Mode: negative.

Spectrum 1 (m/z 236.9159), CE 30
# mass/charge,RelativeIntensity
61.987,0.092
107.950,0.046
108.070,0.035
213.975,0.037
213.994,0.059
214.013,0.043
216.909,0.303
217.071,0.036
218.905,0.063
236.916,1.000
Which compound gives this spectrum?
Reads as inorganic or metal-containing ion. Estimated probability 0.65. Elutes at 25.5 min.

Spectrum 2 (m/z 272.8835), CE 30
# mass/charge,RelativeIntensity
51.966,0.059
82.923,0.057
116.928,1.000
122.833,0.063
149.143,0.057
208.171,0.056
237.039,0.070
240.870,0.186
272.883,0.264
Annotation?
Reads as inorganic or metal-containing ion. Estimated probability 0.65. Elutes at 25.6 min.

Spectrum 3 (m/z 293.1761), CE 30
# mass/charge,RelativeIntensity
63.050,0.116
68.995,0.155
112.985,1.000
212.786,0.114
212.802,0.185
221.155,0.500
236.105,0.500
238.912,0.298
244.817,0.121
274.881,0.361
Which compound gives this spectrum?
Likely formula C17H26O4 ([M-H]-, ion C17H25O4-). Much of the strong signal is not assigned to this ion. The spectrum may be mixed. Elutes at 25.5 min.

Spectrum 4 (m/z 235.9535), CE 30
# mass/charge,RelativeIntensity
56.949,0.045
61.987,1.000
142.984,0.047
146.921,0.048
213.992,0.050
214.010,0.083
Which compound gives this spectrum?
Reads as inorganic or metal-containing ion. Estimated probability 0.65. Elutes at 25.7 min.

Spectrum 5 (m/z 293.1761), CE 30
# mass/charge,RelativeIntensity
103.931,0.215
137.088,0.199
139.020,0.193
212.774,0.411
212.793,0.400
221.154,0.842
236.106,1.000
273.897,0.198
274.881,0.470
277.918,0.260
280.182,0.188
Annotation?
Composition C17H25O4-; not identified further. This scan alone may not settle the call. Much of the strong signal is not assigned to this ion. Elutes at 26.1 min.

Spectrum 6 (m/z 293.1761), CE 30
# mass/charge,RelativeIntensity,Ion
72.993,0.276,C2HO3-
106.918,0.248,
212.772,0.573,
212.787,0.315,
221.154,0.866,C14H21O2- loss of C3H4O2
236.105,1.000,C13H16O4-•
274.881,0.399,
Best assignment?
Likely formula C17H26O4 ([M-H]-, ion C17H25O4-). Estimated probability 0.90. Elutes at 26.4 min.

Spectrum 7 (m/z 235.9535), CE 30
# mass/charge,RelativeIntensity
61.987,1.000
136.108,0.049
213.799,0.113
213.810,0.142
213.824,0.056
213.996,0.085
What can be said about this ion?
Reads as inorganic or metal-containing ion. Estimated probability 0.65. Elutes at 26.0 min.

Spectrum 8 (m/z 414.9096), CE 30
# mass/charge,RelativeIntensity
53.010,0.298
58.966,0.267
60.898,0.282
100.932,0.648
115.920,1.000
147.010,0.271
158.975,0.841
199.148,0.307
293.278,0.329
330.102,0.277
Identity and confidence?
Reads as inorganic or metal-containing ion. This scan alone may not settle the call. Estimated probability 0.78. Elutes at 25.5 min.

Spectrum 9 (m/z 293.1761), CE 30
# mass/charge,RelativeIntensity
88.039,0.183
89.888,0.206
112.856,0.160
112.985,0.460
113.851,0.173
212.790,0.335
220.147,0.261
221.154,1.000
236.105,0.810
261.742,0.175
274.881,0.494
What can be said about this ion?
Likely formula C17H26O4 ([M-H]-, ion C17H25O4-). Much of the strong signal is not assigned to this ion. Elutes at 25.7 min.

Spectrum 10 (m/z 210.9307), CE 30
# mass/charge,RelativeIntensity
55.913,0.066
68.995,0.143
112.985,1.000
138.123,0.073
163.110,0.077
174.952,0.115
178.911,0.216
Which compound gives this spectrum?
Reads as inorganic or metal-containing ion. Estimated probability 0.80. The spectrum may be mixed. Elutes at 25.7 min.

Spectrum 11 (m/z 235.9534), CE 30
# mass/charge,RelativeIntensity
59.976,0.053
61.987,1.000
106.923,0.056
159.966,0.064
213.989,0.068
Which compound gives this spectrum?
Reads as inorganic or metal-containing ion. Estimated probability 0.65. Elutes at 26.2 min.

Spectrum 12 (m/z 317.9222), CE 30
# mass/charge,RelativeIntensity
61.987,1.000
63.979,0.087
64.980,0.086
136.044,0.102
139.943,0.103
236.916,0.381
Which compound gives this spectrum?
Reads as inorganic or metal-containing ion. Estimated probability 0.65. Elutes at 25.5 min.

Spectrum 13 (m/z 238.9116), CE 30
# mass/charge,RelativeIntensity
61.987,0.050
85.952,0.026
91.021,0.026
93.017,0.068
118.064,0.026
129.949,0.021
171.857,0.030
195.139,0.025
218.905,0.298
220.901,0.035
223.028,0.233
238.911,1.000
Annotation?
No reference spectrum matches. No confident formula. Precursor loses HF to 218.905. The spectrum may be mixed. Elutes at 25.5 min.

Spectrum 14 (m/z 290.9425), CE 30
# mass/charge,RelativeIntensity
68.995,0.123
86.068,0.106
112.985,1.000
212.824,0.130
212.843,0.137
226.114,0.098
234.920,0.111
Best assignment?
Reads as inorganic or metal-containing ion. Estimated probability 0.65. Elutes at 25.7 min.

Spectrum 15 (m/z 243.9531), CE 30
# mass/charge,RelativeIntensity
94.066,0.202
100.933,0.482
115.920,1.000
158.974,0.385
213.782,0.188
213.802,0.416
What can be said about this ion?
Reads as inorganic or metal-containing ion. Estimated probability 0.80. Elutes at 25.8 min.

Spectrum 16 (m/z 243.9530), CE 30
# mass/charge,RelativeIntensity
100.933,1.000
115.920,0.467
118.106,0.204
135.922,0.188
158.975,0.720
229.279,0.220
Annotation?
Reads as inorganic or metal-containing ion. Estimated probability 0.80. Elutes at 25.7 min.

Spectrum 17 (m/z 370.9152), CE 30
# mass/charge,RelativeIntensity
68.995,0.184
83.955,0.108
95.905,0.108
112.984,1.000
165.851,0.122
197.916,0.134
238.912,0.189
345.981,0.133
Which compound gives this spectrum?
Reads as inorganic or metal-containing ion. Estimated probability 0.65. Elutes at 25.5 min.

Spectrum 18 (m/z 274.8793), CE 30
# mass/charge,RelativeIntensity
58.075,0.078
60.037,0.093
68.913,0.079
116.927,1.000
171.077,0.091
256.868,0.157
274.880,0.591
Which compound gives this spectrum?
Reads as inorganic or metal-containing ion. Estimated probability 0.65. Elutes at 25.5 min.

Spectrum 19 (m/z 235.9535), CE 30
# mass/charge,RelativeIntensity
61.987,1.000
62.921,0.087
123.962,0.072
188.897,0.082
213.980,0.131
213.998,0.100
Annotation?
Reads as inorganic or metal-containing ion. Estimated probability 0.65. Elutes at 26.4 min.

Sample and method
Mass spectrometer: Thermo Q Exactive HF-X Orbitrap
Run details: method: reversed phase C30, polarity switching; run type: pooled QC; sample source: Plasma VLDL Fraction; material: Blood (plasma); sec fraction: QC Pool; chromatography: Reversed phase; Thermo Accucore C30 (150 x 2.1 mm, 2.6 µm)
Dataset: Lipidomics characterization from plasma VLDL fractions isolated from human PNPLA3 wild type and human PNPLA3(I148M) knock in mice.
